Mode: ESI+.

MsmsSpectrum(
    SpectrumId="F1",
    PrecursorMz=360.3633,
    data=[(360.363, 1000, "C25H46N+ precursor"), (268.301, 888, "C18H38N+ (loss of C7H8)"), (91.055, 344, "C7H7+"), (269.303, 200), (333.250, 133), (315.239, 105), (188.918, 86), (341.236, 84), (84.960, 77), (92.056, 65)]
)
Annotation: [M]+ of C25H46N; a weak lead is Cetalkonium, CCCCCCCCCCCCCCCC[N+](C)(C)Cc1ccccc1 or something close to it. Likely class: Benzene and substituted derivatives. Confidence 0.61. tR 24.7 min.
Possible structures for C25H46N [M]+ (probability): Cetalkonium, CCCCCCCCCCCCCCCC[N+](C)(C)Cc1ccccc1 0.61; something else 0.39

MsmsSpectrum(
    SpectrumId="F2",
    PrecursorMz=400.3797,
    data=[(311.295, 1000, "C20H39O2+ (loss of C4H11NO)"), (312.299, 129), (210.968, 129), (339.224, 96), (311.188, 90), (393.167, 76), (228.978, 75), (296.294, 69, "C19H38NO+"), (357.148, 68), (265.022, 66)]
)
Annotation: Tentative composition C24H50NO3+. Confidence 0.58. tR 24.4 min.

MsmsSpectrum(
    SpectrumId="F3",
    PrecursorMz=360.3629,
    data=[(360.362, 1000, "C25H46N+ precursor"), (268.301, 707, "C18H38N+ (loss of C7H8)"), (91.054, 367, "C7H7+"), (269.303, 240), (333.251, 140), (192.958, 57), (69.070, 51, "C5H9+"), (86.097, 51, "C5H12N+"), (188.916, 47), (212.127, 46)]
)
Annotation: [M]+ of C25H46N; a weak lead is Cetalkonium, CCCCCCCCCCCCCCCC[N+](C)(C)Cc1ccccc1 or something close to it. Likely class: Benzene and substituted derivatives. Confidence 0.61. tR 24.7 min.
Possible structures for C25H46N [M]+ (probability): Cetalkonium, CCCCCCCCCCCCCCCC[N+](C)(C)Cc1ccccc1 0.61; something else 0.39

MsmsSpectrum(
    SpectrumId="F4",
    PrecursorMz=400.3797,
    data=[(311.296, 1000, "C20H39O2+ (loss of C4H11NO)"), (312.299, 244), (339.220, 150), (400.379, 79, "C24H50NO3+ precursor"), (321.212, 78), (283.264, 77, "C18H35O2+"), (81.071, 74, "C6H9+"), (192.959, 71), (71.086, 69, "C5H11+"), (333.251, 66)]
)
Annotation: Tentative composition C24H50NO3+. Confidence 0.58. tR 24.4 min.

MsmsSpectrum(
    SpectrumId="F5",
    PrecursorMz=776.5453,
    data=[(563.504, 1000, "C36H67O4+"), (564.507, 507, "C32H71NO4P+"), (116.071, 157, "C5H10NO2+"), (239.237, 126, "C16H31O+"), (103.076, 97, "C5H11O2+"), (565.511, 88), (89.059, 71), (115.075, 65, "C6H11O2+"), (117.091, 63, "C6H13O2+"), (99.080, 58, "C6H11O+")]
)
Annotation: A weak lead: PS 35:1, C41H78NO10P, [M+H]+. Confidence 0.55. tR 25.1 min.

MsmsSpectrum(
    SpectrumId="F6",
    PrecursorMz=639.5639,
    data=[(365.317, 1000, "C22H41N2O2+"), (115.087, 915, "C5H11N2O+"), (383.328, 656, "C22H43N2O3+"), (366.320, 272), (366.302, 205, "C22H40NO3+"), (351.302, 202), (347.306, 166, "C22H39N2O+"), (639.568, 161, "C38H75N2O5+ precursor"), (70.065, 160, "C4H8N+"), (401.337, 142, "C22H45N2O4+")]
)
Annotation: [M+H]+ of C38H74N2O5; a weak lead is CCCCCCCCCCCCCC(=O)OC(CCCCCCCCCC)CCCCCCCC(=O)NC(CCCN)C(=O)O or something close to it. Likely class: Carboxylic acids and derivatives. Confidence 0.52. tR 24.8 min.

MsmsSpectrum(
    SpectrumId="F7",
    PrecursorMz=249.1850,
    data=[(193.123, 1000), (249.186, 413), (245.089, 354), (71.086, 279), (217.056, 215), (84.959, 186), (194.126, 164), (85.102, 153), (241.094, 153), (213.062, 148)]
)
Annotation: Tentative composition C16H25O2+. This scan alone may not settle the call. tR 24.3 min.

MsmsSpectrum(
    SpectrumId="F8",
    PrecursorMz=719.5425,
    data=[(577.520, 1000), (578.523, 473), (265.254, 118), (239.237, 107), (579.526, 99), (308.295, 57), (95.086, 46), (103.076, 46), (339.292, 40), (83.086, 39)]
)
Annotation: Likely the lipid PE 34:1 (C39H76NO8P, [M+H]+). What was isolated is the M+1 isotope of that ion. Confidence 0.87. tR 24.4 min.

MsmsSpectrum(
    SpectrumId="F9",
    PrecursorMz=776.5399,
    data=[(563.504, 1000, "C36H67O4+"), (564.508, 448), (116.070, 122, "C5H10NO2+"), (565.511, 117), (89.060, 100), (103.076, 65, "C5H11O2+"), (239.237, 57, "C16H31O+"), (117.092, 56, "C6H13O2+"), (233.226, 52, "C17H29+"), (325.275, 52, "C20H37O3+")]
)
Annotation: A weak lead: PS 35:1, C41H78NO10P, [M+H]+. Confidence 0.55. tR 25.1 min.

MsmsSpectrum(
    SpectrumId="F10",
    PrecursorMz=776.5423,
    data=[(563.504, 1000, "C36H67O4+"), (564.507, 455), (103.075, 121, "C5H11O2+"), (565.510, 112), (117.091, 98, "C6H13O2+"), (116.071, 96, "C5H10NO2+"), (89.059, 75), (101.060, 64, "C5H9O2+"), (59.049, 62, "C3H7O+"), (239.238, 57, "C16H31O+")]
)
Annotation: A weak lead: PS 35:1, C41H78NO10P, [M+H]+. Confidence 0.55. tR 25.0 min.

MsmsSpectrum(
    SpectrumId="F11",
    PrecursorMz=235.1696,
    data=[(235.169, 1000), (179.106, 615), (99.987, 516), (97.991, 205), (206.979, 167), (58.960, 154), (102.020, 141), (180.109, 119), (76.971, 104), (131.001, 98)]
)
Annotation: Tentative composition C15H23O2+. tR 24.3 min.

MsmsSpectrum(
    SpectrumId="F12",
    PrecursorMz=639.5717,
    data=[(365.317, 1000, "C22H41N2O2+"), (115.087, 907, "C5H11N2O+"), (383.328, 671, "C22H43N2O3+"), (366.320, 260), (347.306, 251, "C22H39N2O+"), (366.300, 250, "C22H40NO3+"), (70.065, 229, "C4H8N+"), (351.301, 192), (639.567, 163, "C38H75N2O5+ precursor"), (371.327, 163, "C21H43N2O3+")]
)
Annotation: [M+H]+ of C38H74N2O5; a weak lead is CCCCCCCCCCCCCC(=O)OC(CCCCCCCCCC)CCCCCCCC(=O)NC(CCCN)C(=O)O or something close to it. Likely class: Carboxylic acids and derivatives. Confidence 0.52. tR 24.6 min.

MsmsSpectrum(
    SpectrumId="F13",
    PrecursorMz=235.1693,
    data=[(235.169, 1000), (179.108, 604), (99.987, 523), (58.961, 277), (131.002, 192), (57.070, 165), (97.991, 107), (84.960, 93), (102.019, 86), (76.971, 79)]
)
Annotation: Tentative composition C15H23O2+. tR 24.3 min.

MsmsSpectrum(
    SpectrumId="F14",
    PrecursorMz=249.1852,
    data=[(193.123, 1000, "C12H17O2+ (loss of C4H8)"), (71.086, 337, "C5H11+"), (249.187, 280, "C16H25O2+ precursor"), (245.090, 276), (231.073, 190), (227.078, 134), (194.126, 124), (217.058, 116), (85.101, 111, "C6H13+"), (204.129, 107)]
)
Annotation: Tentative composition C16H25O2+. This scan alone may not settle the call. Confidence 0.67. tR 24.3 min.

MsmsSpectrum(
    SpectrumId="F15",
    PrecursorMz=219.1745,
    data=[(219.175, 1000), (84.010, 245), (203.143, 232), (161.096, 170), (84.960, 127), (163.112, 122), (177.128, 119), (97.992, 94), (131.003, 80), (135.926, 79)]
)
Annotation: Tentative composition C15H23O+. tR 24.8 min.

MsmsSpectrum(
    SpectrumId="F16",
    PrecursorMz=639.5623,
    data=[(365.316, 1000, "C22H41N2O2+"), (115.087, 983, "C5H11N2O+"), (383.327, 673, "C22H43N2O3+"), (366.319, 251), (366.301, 243, "C22H40NO3+"), (347.306, 214, "C22H39N2O+"), (639.568, 205, "C38H75N2O5+ precursor"), (351.301, 204), (401.338, 181, "C22H45N2O4+"), (371.327, 169, "C21H43N2O3+")]
)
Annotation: Ion C38H75N2O5+, likely [M+H]+ of C38H74N2O5; structure open. Likely class: Carboxylic acids and derivatives. Confidence 1.00. tR 25.1 min.
Possible structures for C38H74N2O5 [M+H]+ (probability): CCCCCCCCCCCCCCCC(=O)OC(CCCCCCCCCCCCCC)CC(=O)NC(CCCN)C(=O)O 0.18; CC(C)CCCCCCCCCCCCC(=O)OC(CCCCCCCCCCCC(C)C)CC(=O)NC(CCCN)C(=O)O (in silico) 0.03; something else 0.79

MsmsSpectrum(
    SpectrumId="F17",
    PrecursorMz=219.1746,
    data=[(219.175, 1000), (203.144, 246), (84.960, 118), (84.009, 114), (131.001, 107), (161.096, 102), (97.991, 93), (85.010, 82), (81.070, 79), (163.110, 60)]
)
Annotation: Tentative composition C15H23O+. tR 24.8 min.

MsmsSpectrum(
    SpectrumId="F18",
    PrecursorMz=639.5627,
    data=[(115.087, 1000, "C5H11N2O+"), (365.317, 878, "C22H41N2O2+"), (383.328, 752, "C22H43N2O3+"), (366.320, 283), (366.301, 265, "C22H40NO3+"), (351.301, 210, "C21H39N2O2+"), (347.307, 202, "C22H39N2O+"), (70.065, 178, "C4H8N+"), (371.328, 158, "C21H43N2O3+"), (369.313, 154, "C21H41N2O3+")]
)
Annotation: [M+H]+ of C38H74N2O5; a weak lead is CCCCCCCCCCCCCC(=O)OC(CCCCCCCCCC)CCCCCCCC(=O)NC(CCCN)C(=O)O or something close to it. Likely class: Carboxylic acids and derivatives. Confidence 0.52. tR 25.2 min.

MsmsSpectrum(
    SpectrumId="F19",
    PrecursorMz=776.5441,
    data=[(563.505, 1000, "C36H67O4+"), (564.507, 390), (103.076, 113, "C5H11O2+"), (565.508, 83), (239.238, 81, "C16H31O+"), (116.071, 75, "C5H10NO2+"), (89.059, 64), (101.060, 50, "C5H9O2+"), (117.091, 46, "C6H13O2+"), (115.074, 42, "C6H11O2+")]
)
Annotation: A weak lead: PS 35:1, C41H78NO10P, [M+H]+. Confidence 0.56. tR 25.2 min.

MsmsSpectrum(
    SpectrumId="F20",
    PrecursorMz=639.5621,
    data=[(115.087, 1000, "C5H11N2O+"), (365.317, 919, "C22H41N2O2+"), (383.327, 685, "C22H43N2O3+"), (347.306, 272, "C22H39N2O+"), (366.301, 259, "C22H40NO3+"), (366.320, 239), (639.568, 209, "C38H75N2O5+ precursor"), (351.301, 195), (70.065, 173, "C4H8N+"), (369.312, 162, "C21H41N2O3+")]
)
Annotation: [M+H]+ of C38H74N2O5; a weak lead is CCCCCCCCCCCCCC(=O)OC(CCCCCCCCCC)CCCCCCCC(=O)NC(CCCN)C(=O)O or something close to it. Likely class: Carboxylic acids and derivatives. Confidence 0.52. tR 25.0 min.

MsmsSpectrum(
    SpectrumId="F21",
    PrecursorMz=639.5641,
    data=[(365.317, 1000, "C22H41N2O2+"), (115.087, 975, "C5H11N2O+"), (383.328, 668, "C22H43N2O3+"), (366.301, 256, "C22H40NO3+"), (639.567, 239, "C38H75N2O5+ precursor"), (347.307, 235, "C22H39N2O+"), (70.065, 233, "C4H8N+"), (366.320, 225), (384.331, 204), (351.301, 191)]
)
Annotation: [M+H]+ of C38H74N2O5; a weak lead is CCCCCCCCCCCCCC(=O)OC(CCCCCCCCCC)CCCCCCCC(=O)NC(CCCN)C(=O)O or something close to it. Likely class: Carboxylic acids and derivatives. Confidence 0.52. tR 25.1 min.

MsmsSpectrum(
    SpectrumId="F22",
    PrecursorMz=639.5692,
    data=[(115.087, 1000, "C5H11N2O+"), (365.317, 851, "C22H41N2O2+"), (383.327, 609, "C22H43N2O3+"), (366.320, 236), (366.300, 217, "C22H40NO3+"), (351.301, 198), (384.330, 181), (70.065, 181, "C4H8N+"), (347.306, 171, "C22H39N2O+"), (639.569, 154, "C38H75N2O5+ precursor")]
)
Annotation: Ion C38H75N2O5+, likely [M+H]+ of C38H74N2O5; structure open. Likely class: Carboxylic acids and derivatives. Confidence 1.00. tR 24.4 min.
Possible structures for C38H74N2O5 [M+H]+ (probability): CCCCCCCCCCCCCCCC(=O)OC(CCCCCCCCCCCCCC)CC(=O)NC(CCCN)C(=O)O 0.18; CC(C)CCCCCCCCCCCCC(=O)OC(CCCCCCCCCCCC(C)C)CC(=O)NC(CCCN)C(=O)O (in silico) 0.03; something else 0.79

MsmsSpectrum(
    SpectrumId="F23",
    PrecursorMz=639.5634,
    data=[(115.087, 1000, "C5H11N2O+"), (365.317, 814, "C22H41N2O2+"), (383.328, 688, "C22H43N2O3+"), (366.319, 230), (366.302, 226, "C22H40NO3+"), (347.306, 206, "C22H39N2O+"), (639.569, 194, "C38H75N2O5+ precursor"), (351.300, 185, "C21H39N2O2+"), (369.311, 163, "C21H41N2O3+"), (371.328, 153, "C21H43N2O3+")]
)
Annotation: Ion C38H75N2O5+, likely [M+H]+ of C38H74N2O5; structure open. Likely class: Carboxylic acids and derivatives. Confidence 1.00. tR 24.5 min.
Possible structures for C38H74N2O5 [M+H]+ (probability): CCCCCCCCCCCCCCCC(=O)OC(CCCCCCCCCCCCCC)CC(=O)NC(CCCN)C(=O)O 0.18; CC(C)CCCCCCCCCCCCC(=O)OC(CCCCCCCCCCCC(C)C)CC(=O)NC(CCCN)C(=O)O (in silico) 0.03; something else 0.79

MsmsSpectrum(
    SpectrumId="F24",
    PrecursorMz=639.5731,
    data=[(365.317, 1000, "C22H41N2O2+"), (115.087, 968, "C5H11N2O+"), (383.327, 590, "C22H43N2O3+"), (366.319, 269), (366.301, 238, "C22H40NO3+"), (347.306, 201, "C22H39N2O+"), (351.301, 200), (639.569, 197, "C38H75N2O5+ precursor"), (371.327, 169, "C21H43N2O3+"), (70.065, 162, "C4H8N+")]
)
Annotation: Ion C38H75N2O5+, likely [M+H]+ of C38H74N2O5; structure open. Likely class: Carboxylic acids and derivatives. Confidence 1.00. tR 25.3 min.
Possible structures for C38H74N2O5 [M+H]+ (probability): CCCCCCCCCCCCCCCC(=O)OC(CCCCCCCCCCCCCC)CC(=O)NC(CCCN)C(=O)O 0.18; CC(C)CCCCCCCCCCCCC(=O)OC(CCCCCCCCCCCC(C)C)CC(=O)NC(CCCN)C(=O)O (in silico) 0.03; something else 0.79

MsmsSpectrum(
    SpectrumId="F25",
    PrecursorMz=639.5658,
    data=[(115.087, 1000, "C5H11N2O+"), (365.317, 913, "C22H41N2O2+"), (383.327, 592, "C22H43N2O3+"), (366.301, 274, "C22H40NO3+"), (366.319, 255), (70.065, 223, "C4H8N+"), (347.307, 199, "C22H39N2O+"), (351.302, 198), (639.570, 185, "C38H75N2O5+ precursor"), (371.327, 175, "C21H43N2O3+")]
)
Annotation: Ion C38H75N2O5+, likely [M+H]+ of C38H74N2O5; structure open. Likely class: Carboxylic acids and derivatives. Confidence 1.00. tR 25.0 min.
Possible structures for C38H74N2O5 [M+H]+ (probability): CCCCCCCCCCCCCCCC(=O)OC(CCCCCCCCCCCCCC)CC(=O)NC(CCCN)C(=O)O 0.18; CC(C)CCCCCCCCCCCCC(=O)OC(CCCCCCCCCCCC(C)C)CC(=O)NC(CCCN)C(=O)O (in silico) 0.03; something else 0.79

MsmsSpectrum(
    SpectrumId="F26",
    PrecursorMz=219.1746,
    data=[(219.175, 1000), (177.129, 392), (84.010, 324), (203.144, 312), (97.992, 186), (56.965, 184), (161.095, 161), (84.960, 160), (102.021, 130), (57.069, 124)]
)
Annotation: Tentative composition C15H23O+. tR 24.8 min.

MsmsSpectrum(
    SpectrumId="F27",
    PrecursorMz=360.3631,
    data=[(360.363, 1000, "C25H46N+ precursor"), (268.301, 517, "C18H38N+ (loss of C7H8)"), (91.054, 381, "C7H7+"), (269.303, 143), (333.249, 123), (206.929, 104), (275.116, 94), (111.118, 88, "C8H15+"), (323.224, 76), (313.207, 74)]
)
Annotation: [M]+ of C25H46N; a weak lead is Cetalkonium, CCCCCCCCCCCCCCCC[N+](C)(C)Cc1ccccc1 or something close to it. Likely class: Benzene and substituted derivatives. Confidence 0.61. tR 24.7 min.
Possible structures (probability): Cetalkonium, CCCCCCCCCCCCCCCC[N+](C)(C)Cc1ccccc1 as [M]+ 0.61; N-benzyloctadecan-1-amine, CCCCCCCCCCCCCCCCCCNCc1ccccc1 as [M+H]+ 0.04; something else 0.35

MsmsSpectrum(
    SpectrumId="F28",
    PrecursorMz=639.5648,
    data=[(115.087, 1000, "C5H11N2O+"), (365.317, 979, "C22H41N2O2+"), (383.328, 588, "C22H43N2O3+"), (366.301, 263, "C22H40NO3+"), (366.319, 260), (347.306, 237, "C22H39N2O+"), (70.065, 222, "C4H8N+"), (351.301, 216), (371.327, 203, "C21H43N2O3+"), (384.331, 162)]
)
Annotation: [M+H]+ of C38H74N2O5; a weak lead is CCCCCCCCCCCCCC(=O)OC(CCCCCCCCCC)CCCCCCCC(=O)NC(CCCN)C(=O)O or something close to it. Likely class: Carboxylic acids and derivatives. Confidence 0.52. tR 24.8 min.

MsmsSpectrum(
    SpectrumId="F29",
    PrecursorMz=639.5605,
    data=[(365.317, 1000, "C22H41N2O2+"), (115.087, 932, "C5H11N2O+"), (383.328, 688, "C22H43N2O3+"), (366.300, 254, "C22H40NO3+"), (70.065, 223, "C4H8N+"), (347.307, 223, "C22H39N2O+"), (366.319, 219), (639.567, 184, "C38H75N2O5+ precursor"), (351.302, 172), (371.328, 171, "C21H43N2O3+")]
)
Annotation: [M+H]+ of C38H74N2O5; a weak lead is CCCCCCCCCCCCCC(=O)OC(CCCCCCCCCC)CCCCCCCC(=O)NC(CCCN)C(=O)O or something close to it. Likely class: Carboxylic acids and derivatives. Confidence 0.52. tR 24.8 min.

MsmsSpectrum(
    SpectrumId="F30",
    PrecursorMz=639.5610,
    data=[(365.317, 1000, "C22H41N2O2+"), (115.087, 989, "C5H11N2O+"), (383.328, 648, "C22H43N2O3+"), (366.319, 257), (366.301, 256, "C22H40NO3+"), (347.306, 222, "C22H39N2O+"), (351.302, 173), (639.570, 158, "C38H75N2O5+ precursor"), (384.331, 157), (70.065, 143, "C4H8N+")]
)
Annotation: [M+H]+ of C38H74N2O5; a weak lead is CCCCCCCCCCCCCC(=O)OC(CCCCCCCCCC)CCCCCCCC(=O)NC(CCCN)C(=O)O or something close to it. Likely class: Carboxylic acids and derivatives. Confidence 0.52. tR 24.9 min.

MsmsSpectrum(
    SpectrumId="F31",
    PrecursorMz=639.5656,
    data=[(115.087, 1000, "C5H11N2O+"), (365.317, 971, "C22H41N2O2+"), (383.328, 607, "C22H43N2O3+"), (366.301, 298, "C22H40NO3+"), (366.320, 252), (70.065, 238, "C4H8N+"), (351.301, 232, "C21H39N2O2+"), (347.307, 222, "C22H39N2O+"), (371.328, 199, "C21H43N2O3+"), (384.331, 188)]
)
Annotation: Ion C38H75N2O5+, likely [M+H]+ of C38H74N2O5; structure open. Likely class: Carboxylic acids and derivatives. Confidence 1.00. tR 24.9 min.
Possible structures for C38H74N2O5 [M+H]+ (probability): CCCCCCCCCCCCCCCC(=O)OC(CCCCCCCCCCCCCC)CC(=O)NC(CCCN)C(=O)O 0.18; CC(C)CCCCCCCCCCCCC(=O)OC(CCCCCCCCCCCC(C)C)CC(=O)NC(CCCN)C(=O)O (in silico) 0.03; something else 0.79

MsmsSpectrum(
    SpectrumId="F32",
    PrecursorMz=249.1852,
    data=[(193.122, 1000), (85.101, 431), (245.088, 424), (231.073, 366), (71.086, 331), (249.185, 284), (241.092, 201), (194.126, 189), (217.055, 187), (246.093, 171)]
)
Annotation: Tentative composition C16H25O2+. tR 24.3 min.

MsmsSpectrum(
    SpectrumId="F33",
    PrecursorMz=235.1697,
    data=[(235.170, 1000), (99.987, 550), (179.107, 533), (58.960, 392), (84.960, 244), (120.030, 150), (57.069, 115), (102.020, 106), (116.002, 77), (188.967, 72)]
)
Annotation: Tentative composition C15H23O2+. This scan alone may not settle the call. tR 24.2 min.

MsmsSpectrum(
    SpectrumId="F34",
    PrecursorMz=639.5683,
    data=[(115.087, 1000, "C5H11N2O+"), (365.317, 948, "C22H41N2O2+"), (383.327, 612, "C22H43N2O3+"), (366.319, 268), (384.330, 240), (347.306, 231, "C22H39N2O+"), (351.301, 213, "C21H39N2O2+"), (366.302, 213, "C22H40NO3+"), (371.327, 200, "C21H43N2O3+"), (70.065, 185, "C4H8N+")]
)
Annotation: Ion C38H75N2O5+, likely [M+H]+ of C38H74N2O5; structure open. Likely class: Carboxylic acids and derivatives. Confidence 1.00. tR 24.2 min.
Possible structures for C38H74N2O5 [M+H]+ (probability): CCCCCCCCCCCCCCCC(=O)OC(CCCCCCCCCCCCCC)CC(=O)NC(CCCN)C(=O)O 0.18; CC(C)CCCCCCCCCCCCC(=O)OC(CCCCCCCCCCCC(C)C)CC(=O)NC(CCCN)C(=O)O (in silico) 0.03; something else 0.79

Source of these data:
Acquired on: maXis
Run type: blank
Project: Dataset Creation from GNPS Molcular Networking - Pseudomonas, streptomycetes, and Nocardia spp.
Accession: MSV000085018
